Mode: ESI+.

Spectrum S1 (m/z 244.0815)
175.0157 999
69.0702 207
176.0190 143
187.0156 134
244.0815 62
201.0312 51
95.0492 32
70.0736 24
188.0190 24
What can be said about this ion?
Ion formula probably C11H16O4P+. The selected precursor is its M+1 isotope peak. Observed at 183 s.

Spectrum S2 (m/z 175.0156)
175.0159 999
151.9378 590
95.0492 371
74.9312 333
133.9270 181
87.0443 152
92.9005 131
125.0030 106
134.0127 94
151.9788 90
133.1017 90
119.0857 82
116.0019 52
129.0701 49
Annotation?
Ion formula probably C8H8KO2+. This ion alone may not settle the call. Observed at 184 s.

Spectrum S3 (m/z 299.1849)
57.0704 999 C4H9+
198.1125 448
254.1753 427
181.0863 308 C10H13O3+
111.0806 286 C7H11O+
237.1489 247 C14H21O3+
123.1170 235 C9H15+
299.1860 161 C16H27O5+ (precursor)
123.0804 156 C8H11O+
109.1013 145 C8H13+
95.0857 143 C7H11+
168.1386 139
255.1336 128
191.1435 127 C13H19O+
Which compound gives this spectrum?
Ion formula probably C16H27O5+. Observed at 186 s.

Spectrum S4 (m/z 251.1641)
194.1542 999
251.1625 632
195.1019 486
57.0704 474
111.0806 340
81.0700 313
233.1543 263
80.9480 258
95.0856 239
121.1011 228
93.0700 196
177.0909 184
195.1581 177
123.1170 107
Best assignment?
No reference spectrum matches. No confident formula. Neutral losses: H2O to 233.1543, C4H8 to 195.1019. Low-mass fragments fit 123.1170 C9H15+, 121.1011 C9H13+, 95.0856 C7H11+, 93.0700 C7H9+, 81.0700 C6H9+, 57.0704 C4H9+. Observed at 188 s.

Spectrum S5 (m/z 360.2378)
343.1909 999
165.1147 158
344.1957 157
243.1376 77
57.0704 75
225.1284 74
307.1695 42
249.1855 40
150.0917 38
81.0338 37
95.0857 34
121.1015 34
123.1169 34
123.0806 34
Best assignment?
The ion is C18H34NO6+. This scan alone may not settle the call. Observed at 189 s.

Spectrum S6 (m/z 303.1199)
303.1196 999 C15H20NaO5+ (precursor)
246.0863 784 C12H15NaO4+•
244.1331 447
175.0159 253
231.0787 238
57.0704 168 C4H9+
232.1339 133
95.0858 57 C7H11+
123.1170 46 C9H15+
245.0795 45 C12H14NaO4+
246.1103 44
256.8834 44
121.1017 36 C9H13+
69.0702 36 C5H9+
Best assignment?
Ion formula probably C15H20NaO5+. Observed at 190 s.

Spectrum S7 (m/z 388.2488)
388.2488 999 C23H34NO4+ (precursor)
332.1857 367 C19H26NO4+
333.1886 30
288.1956 29 C18H26NO2+
314.1734 13
230.1135 12
57.0703 11
247.1202 11
203.1303 10
344.2583 10
246.1122 9
231.1219 8
Annotation?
Ion formula probably C23H34NO4+. This ion alone may not settle the call. Observed at 191 s.

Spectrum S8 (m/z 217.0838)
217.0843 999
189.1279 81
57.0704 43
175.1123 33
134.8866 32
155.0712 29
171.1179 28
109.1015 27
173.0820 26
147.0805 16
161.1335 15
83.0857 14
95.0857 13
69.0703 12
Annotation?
The ion is C11H14NaO3+. This ion alone may not settle the call. Observed at 193 s.

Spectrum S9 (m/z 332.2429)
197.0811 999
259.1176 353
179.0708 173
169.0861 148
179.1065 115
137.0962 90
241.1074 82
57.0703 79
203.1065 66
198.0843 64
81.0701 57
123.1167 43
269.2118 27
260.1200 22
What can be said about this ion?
Ion formula probably C17H34NO5+. This scan alone may not settle the call. Much of the strong signal is not assigned to this ion. Observed at 193 s.

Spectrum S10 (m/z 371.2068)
57.0704 999 C4H9+
321.1695 434
153.0547 399 C8H9O3+
135.0444 270 C8H7O2+
191.1072 217 C12H15O2+
293.1748 154 C15H23N3O3+•
219.1023 139 C13H15O3+
279.1956 120
209.1180 119 C12H17O3+
247.1682 104
223.1334 69 C13H19O3+
237.1127 57 C14H13N4+
121.1014 54 C9H13+
339.1805 27
Best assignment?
Ion formula probably C20H27N4O3+. The call may need more than this one scan. Observed at 193 s.

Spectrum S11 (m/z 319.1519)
319.1513 999 C16H24NaO5+ (precursor)
153.0908 210 C9H13O2+
57.0704 178 C4H9+
177.0907 122 C11H13O2+
259.1325 112 C16H19O3+
275.1609 103 C15H24NaO3+
95.0856 51 C7H11+
121.0648 50 C8H9O+
233.0809 42
205.0870 42 C12H13O3+
109.1011 36 C8H13+
81.0699 34 C6H9+
217.0858 34 C13H13O3+
232.8788 29
Annotation?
Ion formula probably C16H24NaO5+. Observed at 195 s.

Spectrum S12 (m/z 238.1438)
178.1229 999 C11H16NO+
238.1441 742 C13H20NO3+ (precursor)
179.1264 60
109.0650 43 C7H9O+
136.1122 40
137.0962 36
Annotation?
Ion C13H20NO3+, likely [M+H]+ of C13H19NO3; structure open. Observed at 198 s.

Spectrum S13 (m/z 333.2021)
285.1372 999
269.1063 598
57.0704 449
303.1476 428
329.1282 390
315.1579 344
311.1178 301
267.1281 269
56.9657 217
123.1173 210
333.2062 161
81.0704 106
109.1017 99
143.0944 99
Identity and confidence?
Ion formula probably C18H30NaO4+. This scan alone may not settle the call. Much of the strong signal is not assigned to this ion. Observed at 202 s.

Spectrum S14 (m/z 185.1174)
83.0493 999 C5H7O+
111.0442 283 C6H7O2+
129.0547 226 C6H9O3+
84.9599 191
57.0704 152 C4H9+
117.9799 63
185.1176 56 C10H17O3+ (precursor)
143.9968 39
69.0702 38
84.0526 35
102.9703 35
162.0080 33
139.1119 25
107.0856 25
Which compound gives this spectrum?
Ion C10H17O3+, likely [M+H]+ of C10H16O3; structure open. Observed at 203 s.

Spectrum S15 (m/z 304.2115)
169.1227 999 C10H17O2+
57.0704 498 C4H9+
85.0650 433 C5H9O+
111.1170 322 C8H15+
111.0807 158 C7H11O+
187.1331 123 C10H19O3+
185.1177 115 C10H17O3+
73.0652 72 C4H9O+
69.0702 68 C5H9+
91.0546 60 C7H7+
170.1266 51
95.0861 43 C7H11+
139.0761 36
167.1069 33
Best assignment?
Ion formula probably C15H30NO5+. Observed at 204 s.

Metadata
Source given for the study: environmental samples
Acquired on: Q Exactive
Preparation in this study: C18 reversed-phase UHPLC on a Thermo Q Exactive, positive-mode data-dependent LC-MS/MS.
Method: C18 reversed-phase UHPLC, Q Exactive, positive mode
Study: EMP 500 Metabolomics
Accession: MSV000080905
